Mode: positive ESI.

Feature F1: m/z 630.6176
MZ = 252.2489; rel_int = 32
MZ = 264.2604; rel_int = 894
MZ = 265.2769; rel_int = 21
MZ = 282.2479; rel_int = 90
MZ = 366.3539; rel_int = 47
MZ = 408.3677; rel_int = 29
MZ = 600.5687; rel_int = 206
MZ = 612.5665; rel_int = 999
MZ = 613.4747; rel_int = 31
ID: Ion formula probably C42H80NO2+. A better scan would help confirm this. Much of the strong signal is not assigned to this ion. tR 24.4 min.

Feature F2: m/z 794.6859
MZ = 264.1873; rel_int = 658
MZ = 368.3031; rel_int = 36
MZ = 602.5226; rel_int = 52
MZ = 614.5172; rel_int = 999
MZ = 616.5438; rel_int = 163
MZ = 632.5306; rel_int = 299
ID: Ion formula C48H92NO7+; adduct and structure open. A better scan would help confirm this. tR 24.4 min.

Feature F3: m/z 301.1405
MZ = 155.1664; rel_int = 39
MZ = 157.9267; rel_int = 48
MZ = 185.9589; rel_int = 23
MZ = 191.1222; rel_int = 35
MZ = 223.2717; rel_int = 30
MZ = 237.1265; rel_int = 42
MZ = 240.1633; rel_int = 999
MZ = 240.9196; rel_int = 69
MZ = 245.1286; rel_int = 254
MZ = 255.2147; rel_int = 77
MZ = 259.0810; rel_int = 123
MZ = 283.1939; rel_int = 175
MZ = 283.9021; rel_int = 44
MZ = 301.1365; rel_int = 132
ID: Ion formula C16H22NaO4+; adduct and structure open. Another ion of the same compound would help confirm this. Much of the strong signal is not assigned to this ion. tR 24.5 min.

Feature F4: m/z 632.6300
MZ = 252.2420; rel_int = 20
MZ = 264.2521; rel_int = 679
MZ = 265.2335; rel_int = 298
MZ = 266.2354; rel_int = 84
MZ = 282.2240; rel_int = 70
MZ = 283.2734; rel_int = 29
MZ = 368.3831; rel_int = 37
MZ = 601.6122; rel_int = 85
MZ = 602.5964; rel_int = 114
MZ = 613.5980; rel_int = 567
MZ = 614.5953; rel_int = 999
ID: Ion formula C42H82NO2+; adduct and structure open. A better scan would help confirm this. Much of the strong signal is not assigned to this ion. tR 24.5 min.

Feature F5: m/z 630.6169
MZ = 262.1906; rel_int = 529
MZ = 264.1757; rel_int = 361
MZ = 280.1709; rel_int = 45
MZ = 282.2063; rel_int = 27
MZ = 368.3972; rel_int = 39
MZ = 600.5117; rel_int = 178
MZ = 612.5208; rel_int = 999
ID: Ion formula C42H80NO2+; adduct and structure open. A better scan would help confirm this. Much of the strong signal is not assigned to this ion. tR 24.5 min.

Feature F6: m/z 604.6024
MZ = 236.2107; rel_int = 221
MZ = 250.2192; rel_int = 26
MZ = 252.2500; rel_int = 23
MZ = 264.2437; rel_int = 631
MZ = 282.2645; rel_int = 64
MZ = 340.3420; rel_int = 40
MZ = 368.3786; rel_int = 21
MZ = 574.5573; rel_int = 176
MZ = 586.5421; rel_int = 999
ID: Ion formula C40H78NO2+; adduct and structure open. A better scan would help confirm this. Much of the strong signal is not assigned to this ion. tR 24.6 min.

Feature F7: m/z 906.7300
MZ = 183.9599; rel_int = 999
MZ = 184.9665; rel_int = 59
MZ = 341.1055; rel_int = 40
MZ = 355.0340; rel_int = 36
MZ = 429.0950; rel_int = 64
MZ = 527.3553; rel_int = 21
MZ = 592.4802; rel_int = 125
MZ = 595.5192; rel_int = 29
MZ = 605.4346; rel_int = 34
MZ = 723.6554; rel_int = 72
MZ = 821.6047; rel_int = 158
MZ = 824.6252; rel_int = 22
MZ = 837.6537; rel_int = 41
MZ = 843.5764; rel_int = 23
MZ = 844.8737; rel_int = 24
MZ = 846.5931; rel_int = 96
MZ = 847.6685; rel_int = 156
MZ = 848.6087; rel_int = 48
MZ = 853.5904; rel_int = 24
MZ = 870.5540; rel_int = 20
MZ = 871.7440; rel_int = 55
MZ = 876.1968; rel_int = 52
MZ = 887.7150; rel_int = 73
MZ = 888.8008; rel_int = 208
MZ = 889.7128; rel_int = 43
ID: Ion formula probably C54H101NO7P+. A better scan would help confirm this. Much of the strong signal is not assigned to this ion. tR 24.6 min.

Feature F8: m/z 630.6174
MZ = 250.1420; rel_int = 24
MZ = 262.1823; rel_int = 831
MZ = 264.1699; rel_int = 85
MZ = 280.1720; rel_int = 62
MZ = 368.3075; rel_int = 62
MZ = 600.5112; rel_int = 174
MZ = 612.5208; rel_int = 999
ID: Ion formula C42H80NO2+; adduct and structure open. A better scan would help confirm this. Much of the strong signal is not assigned to this ion. tR 24.7 min.

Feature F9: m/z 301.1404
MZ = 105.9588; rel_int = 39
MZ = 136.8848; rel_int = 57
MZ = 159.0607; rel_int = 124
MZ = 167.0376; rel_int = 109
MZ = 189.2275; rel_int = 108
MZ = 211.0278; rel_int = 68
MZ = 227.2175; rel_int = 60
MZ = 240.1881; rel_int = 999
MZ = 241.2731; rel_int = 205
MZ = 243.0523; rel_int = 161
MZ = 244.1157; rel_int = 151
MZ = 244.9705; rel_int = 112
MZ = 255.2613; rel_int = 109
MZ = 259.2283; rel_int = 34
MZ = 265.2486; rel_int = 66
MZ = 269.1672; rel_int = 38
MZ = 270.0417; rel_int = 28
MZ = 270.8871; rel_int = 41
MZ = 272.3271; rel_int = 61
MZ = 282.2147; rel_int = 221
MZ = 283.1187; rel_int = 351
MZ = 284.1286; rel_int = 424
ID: Ion formula C16H22NaO4+; adduct and structure open. Another ion of the same compound would help confirm this. Much of the strong signal is not assigned to this ion. tR 24.8 min.

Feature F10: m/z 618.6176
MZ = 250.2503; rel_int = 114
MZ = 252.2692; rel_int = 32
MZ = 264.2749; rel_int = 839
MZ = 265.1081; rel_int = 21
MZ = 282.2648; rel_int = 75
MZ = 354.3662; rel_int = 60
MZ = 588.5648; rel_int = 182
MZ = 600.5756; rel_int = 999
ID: Ion formula C41H80NO2+; adduct and structure open. A better scan would help confirm this. Much of the strong signal is not assigned to this ion. tR 24.9 min.

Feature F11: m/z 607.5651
MZ = 95.0854; rel_int = 253; label = C7H11+
MZ = 97.1011; rel_int = 127; label = C7H13+
MZ = 109.1013; rel_int = 187; label = C8H13+
MZ = 111.1170; rel_int = 84; label = C8H15+
MZ = 123.1171; rel_int = 120; label = C9H15+
MZ = 125.1327; rel_int = 20; label = C9H17+
MZ = 137.1328; rel_int = 56; label = C10H17+
MZ = 151.1484; rel_int = 28; label = C11H19+
MZ = 165.1642; rel_int = 12; label = C12H21+
MZ = 179.1801; rel_int = 10
MZ = 193.1950; rel_int = 9
MZ = 249.2582; rel_int = 36; label = C18H33+
MZ = 267.2686; rel_int = 138; label = C18H35O+
MZ = 284.2943; rel_int = 8
MZ = 323.2933; rel_int = 5
MZ = 340.3580; rel_int = 8
MZ = 439.2050; rel_int = 13
MZ = 495.2668; rel_int = 67
MZ = 551.3296; rel_int = 20
MZ = 607.5662; rel_int = 999; label = C39H75O4+ precursor
ID: Ion formula C39H75O4+; adduct and structure open. Likely class: Glycerolipids. Estimated probability 1.00. tR 25.0 min.

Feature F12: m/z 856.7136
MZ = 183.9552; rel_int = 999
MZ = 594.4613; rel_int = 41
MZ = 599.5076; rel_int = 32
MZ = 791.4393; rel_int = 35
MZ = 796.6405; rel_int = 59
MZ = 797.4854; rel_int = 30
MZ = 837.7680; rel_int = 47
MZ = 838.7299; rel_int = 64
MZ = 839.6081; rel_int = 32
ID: Ion formula probably C50H99NO7P+. A better scan would help confirm this. tR 25.1 min.

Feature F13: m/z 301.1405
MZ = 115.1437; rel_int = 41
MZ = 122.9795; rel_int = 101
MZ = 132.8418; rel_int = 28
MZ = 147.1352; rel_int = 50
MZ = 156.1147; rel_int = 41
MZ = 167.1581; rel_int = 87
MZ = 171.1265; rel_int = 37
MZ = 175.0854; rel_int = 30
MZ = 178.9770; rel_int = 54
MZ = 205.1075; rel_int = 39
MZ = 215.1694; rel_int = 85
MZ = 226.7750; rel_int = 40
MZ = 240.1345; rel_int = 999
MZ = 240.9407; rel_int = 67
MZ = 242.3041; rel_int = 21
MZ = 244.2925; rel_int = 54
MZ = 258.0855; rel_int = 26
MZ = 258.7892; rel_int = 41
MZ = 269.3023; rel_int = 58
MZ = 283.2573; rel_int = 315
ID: Ion formula C16H22NaO4+; adduct and structure open. Another ion of the same compound would help confirm this. tR 25.1 min.

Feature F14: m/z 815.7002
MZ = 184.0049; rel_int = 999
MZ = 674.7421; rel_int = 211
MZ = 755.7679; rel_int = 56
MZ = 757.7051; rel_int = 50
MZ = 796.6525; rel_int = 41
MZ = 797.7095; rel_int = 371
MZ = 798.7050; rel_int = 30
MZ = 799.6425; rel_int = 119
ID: Ion formula probably C47H96N2O6P+. tR 25.2 min.

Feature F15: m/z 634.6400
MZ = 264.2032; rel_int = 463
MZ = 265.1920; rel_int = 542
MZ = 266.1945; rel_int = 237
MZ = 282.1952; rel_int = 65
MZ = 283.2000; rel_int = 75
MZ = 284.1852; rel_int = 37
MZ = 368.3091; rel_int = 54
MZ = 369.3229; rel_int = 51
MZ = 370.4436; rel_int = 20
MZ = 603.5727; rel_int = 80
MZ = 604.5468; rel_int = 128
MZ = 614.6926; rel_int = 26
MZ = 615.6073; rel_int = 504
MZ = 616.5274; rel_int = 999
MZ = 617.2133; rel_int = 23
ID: Ion formula probably C42H82NO2+. The selected precursor is its M+2 isotope peak. tR 25.3 min.

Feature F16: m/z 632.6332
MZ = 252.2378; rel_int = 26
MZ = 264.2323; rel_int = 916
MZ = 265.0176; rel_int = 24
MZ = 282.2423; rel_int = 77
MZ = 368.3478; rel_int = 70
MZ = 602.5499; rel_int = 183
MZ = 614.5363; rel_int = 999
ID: Ion formula C42H82NO2+; adduct and structure open. A better scan would help confirm this. Much of the strong signal is not assigned to this ion. tR 25.3 min.

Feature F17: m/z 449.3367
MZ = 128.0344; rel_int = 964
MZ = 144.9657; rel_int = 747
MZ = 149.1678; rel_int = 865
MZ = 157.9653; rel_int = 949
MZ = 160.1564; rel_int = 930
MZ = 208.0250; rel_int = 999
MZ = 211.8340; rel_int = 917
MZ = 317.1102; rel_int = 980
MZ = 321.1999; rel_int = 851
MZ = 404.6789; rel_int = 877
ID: Ion formula probably C26H45N2O4+. A better scan would help confirm this. tR 25.4 min.

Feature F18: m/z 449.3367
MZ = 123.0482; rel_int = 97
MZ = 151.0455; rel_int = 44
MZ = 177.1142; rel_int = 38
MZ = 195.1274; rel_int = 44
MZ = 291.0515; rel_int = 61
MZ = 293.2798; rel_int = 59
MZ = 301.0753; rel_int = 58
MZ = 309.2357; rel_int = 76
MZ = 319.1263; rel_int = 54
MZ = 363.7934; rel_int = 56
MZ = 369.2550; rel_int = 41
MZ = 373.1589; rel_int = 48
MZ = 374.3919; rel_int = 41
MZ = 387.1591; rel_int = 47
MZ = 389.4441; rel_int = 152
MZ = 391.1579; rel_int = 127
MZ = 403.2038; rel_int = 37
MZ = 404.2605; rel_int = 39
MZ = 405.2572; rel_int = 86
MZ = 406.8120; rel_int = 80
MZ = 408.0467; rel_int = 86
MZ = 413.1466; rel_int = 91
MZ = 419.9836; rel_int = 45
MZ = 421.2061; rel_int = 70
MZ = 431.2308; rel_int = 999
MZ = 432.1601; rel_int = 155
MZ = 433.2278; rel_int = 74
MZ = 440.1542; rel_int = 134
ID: Ion formula probably C26H45N2O4+. A better scan would help confirm this. Much of the strong signal is not assigned to this ion. tR 25.4 min.

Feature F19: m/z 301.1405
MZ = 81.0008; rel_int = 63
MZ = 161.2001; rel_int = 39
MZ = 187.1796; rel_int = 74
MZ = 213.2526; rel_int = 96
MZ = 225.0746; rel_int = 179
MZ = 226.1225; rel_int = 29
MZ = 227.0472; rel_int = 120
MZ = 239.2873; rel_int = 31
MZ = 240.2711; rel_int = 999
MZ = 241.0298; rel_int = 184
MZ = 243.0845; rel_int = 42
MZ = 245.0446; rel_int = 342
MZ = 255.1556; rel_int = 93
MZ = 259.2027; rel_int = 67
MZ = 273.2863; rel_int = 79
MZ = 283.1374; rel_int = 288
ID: Ion formula probably C16H22NaO4+. A better scan would help confirm this. Much of the strong signal is not assigned to this ion. tR 25.5 min.

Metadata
Organism: Homo sapiens
Acquired on: LTQ Velos ETD
Preparation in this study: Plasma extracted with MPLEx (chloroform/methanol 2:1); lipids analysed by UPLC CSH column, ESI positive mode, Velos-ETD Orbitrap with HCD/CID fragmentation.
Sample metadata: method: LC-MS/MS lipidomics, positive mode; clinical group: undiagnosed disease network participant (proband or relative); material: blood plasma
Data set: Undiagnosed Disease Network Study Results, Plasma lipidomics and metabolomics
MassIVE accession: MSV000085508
